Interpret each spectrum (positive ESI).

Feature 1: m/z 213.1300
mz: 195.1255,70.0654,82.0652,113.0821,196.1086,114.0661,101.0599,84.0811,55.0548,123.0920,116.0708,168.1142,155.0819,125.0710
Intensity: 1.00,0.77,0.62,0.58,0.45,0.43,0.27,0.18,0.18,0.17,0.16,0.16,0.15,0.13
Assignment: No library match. Formula: undetermined. Small ions: 55.0548 C4H7+. It comes off at 0.4 min.

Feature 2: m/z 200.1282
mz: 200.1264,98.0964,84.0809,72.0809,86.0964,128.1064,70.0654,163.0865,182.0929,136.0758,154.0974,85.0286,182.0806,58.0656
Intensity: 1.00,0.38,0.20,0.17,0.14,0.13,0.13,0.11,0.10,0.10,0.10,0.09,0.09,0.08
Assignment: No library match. Tentative formulas, best first: C10H18NO3+ (score 0.55, explains 77%). Assuming C10H18NO3+: assigned ions: 136.0758 C8H10NO+, 128.1064 C7H14NO+, 98.0964 C6H12N+, 86.0964 C5H12N+, 85.0286 C4H5O2+, 84.0809 C5H10N+, 72.0809 C4H10N+, 70.0654 C4H8N+, 58.0656 C3H8N+. It comes off at 0.4 min.

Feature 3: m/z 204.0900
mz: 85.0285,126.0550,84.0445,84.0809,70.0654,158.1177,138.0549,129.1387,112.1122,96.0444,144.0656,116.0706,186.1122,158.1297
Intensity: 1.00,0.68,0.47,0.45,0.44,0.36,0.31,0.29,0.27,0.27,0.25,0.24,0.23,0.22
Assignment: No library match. Formula: undetermined. Small ions: 138.0549 C7H8NO2+, 112.1122 C7H14N+, 96.0444 C5H6NO+, 84.0809 C5H10N+, 84.0445 C4H6NO+, 70.0654 C4H8N+. It comes off at 0.4 min.

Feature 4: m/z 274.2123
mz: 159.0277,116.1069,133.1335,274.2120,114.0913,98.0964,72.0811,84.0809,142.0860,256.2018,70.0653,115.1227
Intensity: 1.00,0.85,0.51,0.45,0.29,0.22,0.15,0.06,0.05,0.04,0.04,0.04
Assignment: Tentative composition C13H28N3O3+. It comes off at 0.4 min.
Peak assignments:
- m/z 274.2120 C13H28N3O3+ (precursor)
- m/z 256.2018 C13H26N3O2+
- m/z 142.0860 C7H12NO2+
- m/z 133.1335 C6H17N2O+
- m/z 116.1069 C6H14NO+
- m/z 114.0913 C6H12NO+
- m/z 98.0964 C6H12N+
- m/z 84.0809 C5H10N+
- m/z 72.0811 C4H10N+
- m/z 70.0653 C4H8N+

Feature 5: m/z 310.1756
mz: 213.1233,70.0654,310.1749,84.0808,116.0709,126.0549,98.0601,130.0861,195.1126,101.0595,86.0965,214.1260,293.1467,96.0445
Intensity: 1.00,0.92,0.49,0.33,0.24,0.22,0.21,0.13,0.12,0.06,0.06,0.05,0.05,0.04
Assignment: Likely Pro-Pro-Pro, O=C(O)C1CCCN1C(=O)C1CCCN1C(=O)C1CCCN1 or a close isomer (C15H23N3O4, [M+H]+). It comes off at 0.4 min.
Peak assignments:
- m/z 310.1749 C15H24N3O4+ (precursor)
- m/z 213.1233 C10H17N2O3+
- m/z 195.1126 C10H15N2O2+
- m/z 130.0861 C6H12NO2+
- m/z 126.0549 C6H8NO2+
- m/z 116.0709 C5H10NO2+
- m/z 101.0595 C5H9O2+
- m/z 98.0601 C5H8NO+
- m/z 96.0445 C5H6NO+
- m/z 86.0965 C5H12N+
- m/z 84.0808 C5H10N+
- m/z 70.0654 C4H8N+
Structure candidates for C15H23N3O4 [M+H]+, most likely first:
- Pro-Pro-Pro, O=C(O)C1CCCN1C(=O)C1CCCN1C(=O)C1CCCN1, p=0.76
- none of these, p=0.24

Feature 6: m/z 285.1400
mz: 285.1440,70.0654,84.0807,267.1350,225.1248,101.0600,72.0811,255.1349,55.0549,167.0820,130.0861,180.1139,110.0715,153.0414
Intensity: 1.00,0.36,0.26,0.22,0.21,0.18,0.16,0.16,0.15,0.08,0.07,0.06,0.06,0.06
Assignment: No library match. Formula: undetermined. Small ions: 84.0807 C5H10N+, 72.0811 C4H10N+, 70.0654 C4H8N+, 55.0549 C4H7+. It comes off at 0.4 min.

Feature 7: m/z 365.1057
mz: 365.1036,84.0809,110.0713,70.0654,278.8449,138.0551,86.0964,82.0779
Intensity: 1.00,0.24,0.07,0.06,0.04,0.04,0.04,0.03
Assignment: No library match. Tentative formulas, best first: C19H17N4O2S+ (score 0.25, explains 88%). Small ions: 138.0551 C7H8NO2+, 110.0713 C5H8N3+, 86.0964 C5H12N+, 84.0809 C5H10N+, 70.0654 C4H8N+. It comes off at 0.4 min.

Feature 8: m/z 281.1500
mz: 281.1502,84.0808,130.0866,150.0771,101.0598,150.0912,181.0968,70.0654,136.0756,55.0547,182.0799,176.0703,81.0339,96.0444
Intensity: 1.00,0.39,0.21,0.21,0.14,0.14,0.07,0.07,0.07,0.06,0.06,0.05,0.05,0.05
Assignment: Tentative composition C14H21N2O4+. This ion alone may not settle the call. It comes off at 0.5 min.
Peak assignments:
- m/z 281.1502 C14H21N2O4+ (precursor)
- m/z 181.0968 C9H13N2O2+
- m/z 176.0703 C10H10NO2+
- m/z 150.0912 C9H12NO+
- m/z 136.0756 C8H10NO+
- m/z 130.0866 C6H12NO2+
- m/z 101.0598 C5H9O2+
- m/z 96.0444 C5H6NO+
- m/z 84.0808 C5H10N+
- m/z 81.0339 C5H5O+
- m/z 70.0654 C4H8N+
- m/z 55.0547 C4H7+

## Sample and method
Source: Rattus norvegicus
Acquired on: Q Exactive
Preparation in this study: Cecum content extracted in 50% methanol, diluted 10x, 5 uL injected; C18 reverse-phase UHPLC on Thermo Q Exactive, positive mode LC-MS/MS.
Sample: material: cecum; setting: site MI; extract: 50% MeOH; method: C18 reverse phase, positive mode, Q Exactive
Dataset: CMI - SEED - Cecum Metabolomics
MassIVE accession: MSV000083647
